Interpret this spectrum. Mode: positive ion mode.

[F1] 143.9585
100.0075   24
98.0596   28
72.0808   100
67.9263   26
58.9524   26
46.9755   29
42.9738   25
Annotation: No confident formula. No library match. The spectrum may be mixed. Eluted at 7.1 min. CE 50.

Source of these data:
Acquired on: Thermo Orbitrap Exploris 240
Sample metadata: run type: blank
Data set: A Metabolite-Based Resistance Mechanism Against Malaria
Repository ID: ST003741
